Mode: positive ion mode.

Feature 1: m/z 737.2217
(165.0921,8)
(275.2691,7)
(361.2306,7) = C20H34NaO4+
(365.0992,100)
(366.1031,17)
(371.9619,7)
(395.0760,16)
(395.1093,73)
(397.1196,30)
(479.7098,9)
Annotation: Ion formula probably C32H42NaO18+. This scan alone may not settle the call. Retention 296 s.

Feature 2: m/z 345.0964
(284.0673,9)
(312.0653,11)
(313.0688,24) = C17H13O6+ loss of CH4O
(314.0465,5)
(314.0764,5)
(328.0898,5)
(329.0642,7) = C17H13O7+ loss of CH4
(330.0716,37)
(343.1165,15)
(345.0942,100) = C18H17O7+ precursor
Annotation: Tentatively Eupatorin, COc1ccc(-c2cc(=O)c3c(O)c(OC)c(OC)cc3o2)cc1O (C18H16O7, [M+H]+). Class: Flavonoids. Retention 297 s.
Chance of each structure for C18H16O7 [M+H]+: 0.56 Eupatorin, COc1ccc(-c2cc(=O)c3c(O)c(OC)c(OC)cc3o2)cc1O; 0.09 Cirsilineol, COc1cc(-c2cc(=O)c3c(O)c(OC)c(OC)cc3o2)ccc1O; 0.35 something else

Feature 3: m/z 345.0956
(256.0739,14)
(284.0746,26)
(312.0636,18)
(313.0714,21) = C17H13O6+ loss of CH4O
(328.0873,9)
(329.0637,8) = C17H13O7+ loss of CH4
(330.0717,42)
(331.0743,9)
(343.1202,33)
(345.0986,100) = C18H17O7+ precursor
Annotation: Ion C18H17O7+, likely [M+H]+ of C18H16O7; structure open. Retention 298 s.
Chance of each structure: 0.07 Hirsutidin, COc1cc(O)c2cc(O)c(-c3cc(OC)c(O)c(OC)c3)[o+]c2c1 as [M]+; 0.05 COc1cc(-c2oc3cc(O)cc(O)c3c(=O)c2C)cc(OC)c1O as [M+H]+; 0.05 Mikanin, COc1ccc(-c2oc3cc(OC)c(OC)c(O)c3c(=O)c2O)cc1 as [M+H]+; 0.03 COc1cc(O)c2c(=O)c(O)c(-c3ccc(OC)c(OC)c3)oc2c1 as [M+H]+; 0.80 something else

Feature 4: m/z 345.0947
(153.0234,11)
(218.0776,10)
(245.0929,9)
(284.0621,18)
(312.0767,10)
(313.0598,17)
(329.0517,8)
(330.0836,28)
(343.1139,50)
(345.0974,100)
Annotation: The ion is C18H17O7+. This scan alone may not settle the call. Much of the strong signal is not assigned to this ion. Retention 299 s.

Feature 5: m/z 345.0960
(270.0524,6)
(287.0396,6)
(288.2457,6)
(302.0733,7)
(314.0452,6)
(315.0480,7) = C16H11O7+ loss of C2H6
(316.0634,5)
(329.0569,6)
(330.0702,37)
(345.0983,100) = C18H17O7+ precursor
Annotation: Ion C18H17O7+, likely [M+H]+ of C18H16O7; structure open. Class: Flavonoids. Retention 306 s.
Chance of each structure for C18H16O7 [M+H]+: 0.07 Cirsilineol, COc1cc(-c2cc(=O)c3c(O)c(OC)c(OC)cc3o2)ccc1O; 0.06 Xanthomicrol, COc1c(OC)c(O)c2c(=O)cc(-c3ccc(O)cc3)oc2c1OC; 0.05 Morin 3,2',4'-trimethyl ether, COc1ccc(-c2oc3cc(O)cc(O)c3c(=O)c2OC)c(OC)c1; 0.82 something else

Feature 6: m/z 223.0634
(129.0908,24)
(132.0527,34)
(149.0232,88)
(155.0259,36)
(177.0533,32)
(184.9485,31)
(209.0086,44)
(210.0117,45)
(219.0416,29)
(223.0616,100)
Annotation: Likely calcium adduct ion: CaC10H15O3+. This scan alone may not settle the call. Retention 307 s.

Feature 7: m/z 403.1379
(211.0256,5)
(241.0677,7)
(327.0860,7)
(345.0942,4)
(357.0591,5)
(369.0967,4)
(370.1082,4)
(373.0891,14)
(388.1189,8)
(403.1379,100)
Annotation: Ion formula probably C21H23O8+. Retention 308 s.

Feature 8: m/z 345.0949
(150.0708,6)
(269.0468,8)
(286.0437,9)
(286.0601,9)
(287.0553,10) = C15H11O6+ loss of C3H6O
(301.0688,8) = C16H13O6+ loss of C2H4O
(313.0680,8) = C17H13O6+ loss of CH4O
(315.0467,18) = C16H11O7+ loss of C2H6
(330.0715,40)
(345.0972,100) = C18H17O7+ precursor
Annotation: Ion C18H17O7+, likely [M+H]+ of C18H16O7; structure open. Retention 308 s.
Chance of each structure for C18H16O7 [M+H]+: 0.07 Cirsilineol, COc1cc(-c2cc(=O)c3c(O)c(OC)c(OC)cc3o2)ccc1O; 0.03 Eupatorin, COc1ccc(-c2cc(=O)c3c(O)c(OC)c(OC)cc3o2)cc1O; 0.90 something else

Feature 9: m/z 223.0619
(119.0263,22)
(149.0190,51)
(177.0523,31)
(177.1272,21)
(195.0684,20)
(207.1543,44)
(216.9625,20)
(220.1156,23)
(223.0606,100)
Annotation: Likely calcium adduct ion: CaC10H15O3+. This scan alone may not settle the call. Retention 308 s.

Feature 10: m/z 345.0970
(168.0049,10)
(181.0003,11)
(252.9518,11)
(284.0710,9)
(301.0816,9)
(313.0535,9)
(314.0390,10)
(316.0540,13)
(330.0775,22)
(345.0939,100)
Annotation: Ion formula probably C18H17O7+. Retention 309 s.

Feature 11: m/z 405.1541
(105.0561,5)
(183.0270,10) = C8H7O5+
(211.0213,14) = C9H7O6+
(212.0177,8)
(226.0476,12)
(241.0702,80) = C11H13O6+
(243.0600,6)
(355.0807,6)
(403.1382,22)
(405.1523,100) = C21H25O8+ precursor
Annotation: Ion C21H25O8+, likely [M+H]+ of C21H24O8; structure open. This scan alone may not settle the call. Retention 310 s.
Chance of each structure for C21H24O8 [M+H]+: 0.37 Citromitin, COc1ccc(C2CC(=O)c3c(OC)c(OC)c(OC)c(OC)c3O2)cc1OC; 0.05 COc1c(C)cc(C2CC(=O)c3c(OC)c(OC)c(OC)c(OC)c3O2)cc1O; 0.05 COc1ccc(C=CC(=O)c2c(O)c(OC)c(OC)c(OC)c2OC)cc1OC; 0.53 something else

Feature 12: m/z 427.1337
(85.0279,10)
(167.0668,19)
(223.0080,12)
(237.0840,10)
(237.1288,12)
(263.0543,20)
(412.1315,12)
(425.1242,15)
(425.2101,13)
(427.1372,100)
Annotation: Ion formula probably C21H24NaO8+. This scan alone may not settle the call. Retention 310 s.

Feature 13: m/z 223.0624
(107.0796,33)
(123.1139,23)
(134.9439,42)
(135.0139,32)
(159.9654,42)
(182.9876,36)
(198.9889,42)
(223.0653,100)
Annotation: Likely iron adduct ion: FeC7H19O4+. This scan alone may not settle the call. Retention 312 s.

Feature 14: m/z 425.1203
(246.0902,3)
(257.9515,2)
(279.0009,2)
(303.1127,2)
(331.1461,2)
(352.0731,3)
(395.0691,30) = C19H16NaO8+ loss of C2H6
(396.0742,15)
(410.0979,9)
(425.1198,100) = C21H22NaO8+ precursor
Annotation: Ion C21H22NaO8+, likely [M+Na]+ of C21H22O8; structure open. Class: Flavonoids. This scan alone may not settle the call. Retention 314 s.

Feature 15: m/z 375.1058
(197.0081,4) = C8H5O6+
(314.0722,4)
(330.0443,5)
(345.0593,33) = C17H13O8+ loss of C2H6
(346.0630,9)
(360.0829,16)
(373.1327,3)
(373.2124,4)
(373.2512,26)
(375.1054,100) = C19H19O8+ precursor
Annotation: Ion C19H19O8+, likely [M+H]+ of C19H18O8; structure open. This scan alone may not settle the call. Retention 315 s.

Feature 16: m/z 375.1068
(169.0106,3)
(197.0068,5) = C8H5O6+
(327.0469,9) = C17H11O7+ loss of C2H8O
(330.0411,5)
(342.0784,3)
(345.0598,42) = C17H13O8+ loss of C2H6
(346.0659,6)
(360.0796,7)
(373.2545,29)
(375.1073,100) = C19H19O8+ precursor
Annotation: Ion C19H19O8+, likely [M+H]+ of C19H18O8; structure open. This scan alone may not settle the call. Retention 317 s.

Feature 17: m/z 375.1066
(314.0731,3)
(317.0632,4) = C16H13O7+ loss of C3H6O
(327.0497,10) = C17H11O7+ loss of C2H8O
(342.0778,6)
(345.0601,33) = C17H13O8+ loss of C2H6
(346.0590,4)
(360.0815,9)
(373.1263,4)
(373.2547,46)
(375.1069,100) = C19H19O8+ precursor
Annotation: The ion is C19H19O8+. Class: Flavonoids. Retention 318 s.

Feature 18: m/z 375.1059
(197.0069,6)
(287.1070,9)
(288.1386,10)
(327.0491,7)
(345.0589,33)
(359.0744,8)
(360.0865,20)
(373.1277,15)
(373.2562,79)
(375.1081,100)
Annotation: Ion formula probably C19H19O8+. Retention 320 s.

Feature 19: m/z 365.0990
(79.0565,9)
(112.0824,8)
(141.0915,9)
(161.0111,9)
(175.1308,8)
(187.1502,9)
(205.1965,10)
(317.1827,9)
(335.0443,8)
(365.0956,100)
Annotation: The ion is C19H18NaO6+. This scan alone may not settle the call. Retention 321 s.

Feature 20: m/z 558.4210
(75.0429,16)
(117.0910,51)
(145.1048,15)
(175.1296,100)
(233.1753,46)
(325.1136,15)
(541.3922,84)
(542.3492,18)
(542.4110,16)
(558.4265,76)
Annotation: Neutral losses: NH3 to 541.3922. Fragments with one fitting formula: 75.0429 C3H7O2+. Retention 323 s.

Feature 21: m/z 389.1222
(313.0721,5) = C17H13O6+ loss of C3H8O2
(328.0923,3)
(331.0797,13) = C17H15O7+ loss of C3H6O
(341.0595,3)
(355.0788,3) = C19H15O7+ loss of CH6O
(356.0860,9)
(357.0908,4)
(359.0710,8)
(374.0998,5)
(389.1227,100) = C20H21O8+ precursor
Annotation: [M+H]+ of C20H20O8; probably Artemetin, COc1ccc(-c2oc3cc(OC)c(OC)c(O)c3c(=O)c2OC)cc1OC or a near isomer. This scan alone may not settle the call. Retention 324 s.
Chance of each structure for C20H20O8 [M+H]+: 0.41 Artemetin, COc1ccc(-c2oc3cc(OC)c(OC)c(O)c3c(=O)c2OC)cc1OC; 0.03 7-Hydroxy-3,5,6,3',4'-pentamethoxyflavone, COc1ccc(-c2oc3cc(O)c(OC)c(OC)c3c(=O)c2OC)cc1OC; 0.56 something else

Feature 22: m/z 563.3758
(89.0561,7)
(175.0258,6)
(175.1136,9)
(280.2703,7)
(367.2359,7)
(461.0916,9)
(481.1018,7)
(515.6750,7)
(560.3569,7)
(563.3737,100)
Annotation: Ion formula probably C27H56NaO10+. Another ion of the same compound would help confirm this. Retention 324 s.

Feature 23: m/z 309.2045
(95.0480,16) = C6H7O+
(109.0654,26) = C7H9O+
(113.0596,64) = C6H9O2+
(131.0872,20)
(135.0773,25)
(195.1342,14)
(217.1586,18) = C15H21O+ loss of C3H8O3
(273.1912,25)
(291.1925,100) = C18H27O3+ loss of H2O
(292.1982,38)
Annotation: Ion formula probably C18H29O4+. This scan alone may not settle the call. Retention 325 s.

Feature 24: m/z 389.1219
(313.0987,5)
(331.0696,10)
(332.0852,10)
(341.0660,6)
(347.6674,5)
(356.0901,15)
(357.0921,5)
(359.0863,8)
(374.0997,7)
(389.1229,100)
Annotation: Ion formula probably C20H21O8+. This scan alone may not settle the call. Retention 328 s.

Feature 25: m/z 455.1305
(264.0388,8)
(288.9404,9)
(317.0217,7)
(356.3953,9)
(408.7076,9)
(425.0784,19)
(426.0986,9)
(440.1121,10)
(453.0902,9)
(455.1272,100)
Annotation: Ion formula probably C22H24NaO9+. This scan alone may not settle the call. Retention 332 s.

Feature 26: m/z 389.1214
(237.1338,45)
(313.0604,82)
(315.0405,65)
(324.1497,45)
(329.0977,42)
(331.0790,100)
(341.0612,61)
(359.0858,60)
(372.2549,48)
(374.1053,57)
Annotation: Neutral losses: C2H4O2 to 329.0977. Retention 333 s.

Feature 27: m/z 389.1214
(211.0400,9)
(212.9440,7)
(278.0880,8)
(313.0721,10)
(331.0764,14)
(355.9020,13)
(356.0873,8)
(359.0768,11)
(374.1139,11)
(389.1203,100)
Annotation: Ion formula probably C20H21O8+. This scan alone may not settle the call. Retention 334 s.

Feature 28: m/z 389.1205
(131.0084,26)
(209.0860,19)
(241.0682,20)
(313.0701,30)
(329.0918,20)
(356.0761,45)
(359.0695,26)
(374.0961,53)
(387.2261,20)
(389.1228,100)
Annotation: No annotation. Retention 335 s.

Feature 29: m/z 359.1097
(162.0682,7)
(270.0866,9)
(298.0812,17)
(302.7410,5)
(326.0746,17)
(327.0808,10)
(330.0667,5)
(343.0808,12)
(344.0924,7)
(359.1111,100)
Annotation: Ion formula probably C19H19O7+. Retention 335 s.

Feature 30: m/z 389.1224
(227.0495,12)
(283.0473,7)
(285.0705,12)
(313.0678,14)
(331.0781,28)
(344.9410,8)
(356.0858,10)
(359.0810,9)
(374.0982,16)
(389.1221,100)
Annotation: [M+H]+ of C20H20O8; a weak lead is Artemetin, COc1ccc(-c2oc3cc(OC)c(OC)c(O)c3c(=O)c2OC)cc1OC or something close to it. Retention 335 s.

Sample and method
Organism or sample type: Citrus sinensis
Acquired on: maXis 4G
Extract: ethanol (100%)
Material: leaf
Dataset: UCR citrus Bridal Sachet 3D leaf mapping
